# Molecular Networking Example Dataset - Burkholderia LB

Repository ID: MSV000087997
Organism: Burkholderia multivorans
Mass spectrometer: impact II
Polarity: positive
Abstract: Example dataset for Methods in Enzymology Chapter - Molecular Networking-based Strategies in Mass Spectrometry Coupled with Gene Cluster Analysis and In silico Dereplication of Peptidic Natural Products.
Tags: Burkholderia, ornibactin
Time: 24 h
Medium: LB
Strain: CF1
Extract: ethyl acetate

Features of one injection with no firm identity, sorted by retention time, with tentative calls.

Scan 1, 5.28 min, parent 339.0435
(339.044; 100) (C13H16BrN4O2+ (precursor)),
(323.013; 51) (C12H12BrN4O2+ (loss of CH4)),
(325.011; 38),
(123.066; 32) (C5H7N4+ from *Cc1cnc(N)nc1N),
(216.099; 15),
(295.017; 8) (C11H12BrN4O+ (loss of C2H4O)),
(81.045; 5) (C4H5N2+)
ID: Likely Brodimoprim, COc1cc(Cc2cnc(N)nc2N)cc(OC)c1Br (C13H15BrN4O2, [M+H]+). Class: Phenol ethers.
Possible structures for C13H15BrN4O2 [M+H]+ (probability): 76% Brodimoprim, COc1cc(Cc2cnc(N)nc2N)cc(OC)c1Br; 12% COc1cc(Cc2cnc(N)nc2N)cc(Br)c1OC; 12% other

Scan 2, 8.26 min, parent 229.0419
(144.044; 100) (C9H6NO+ (loss of C3H3NS)),
(229.042; 20) (C12H9N2OS+ (precursor)),
(86.006; 17) (C3H4NS+)
ID: [M+H]+ of C12H8N2OS; best candidate, uncertain: Indothiazinone, O=C(c1nccs1)c1c[nH]c2ccccc12.
Possible structures for C12H8N2OS [M+H]+ (probability): 52% Indothiazinone, O=C(c1nccs1)c1c[nH]c2ccccc12; 7% 2-(1-benzofuran-3-yl)-1H-pyrimidine-6-thione, S=c1ccnc(-c2coc3ccccc23)[nH]1; 41% other

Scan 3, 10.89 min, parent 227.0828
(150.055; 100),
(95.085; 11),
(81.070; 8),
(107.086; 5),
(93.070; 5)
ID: Ranked ion formulas (unconfirmed): C13H11N2O2+ (100% of fragment height); C10H12FN2O3+ (100% of fragment height). Fragments with one fitting formula: 107.086 C8H11+, 93.070 C7H9+, 81.070 C6H9+.
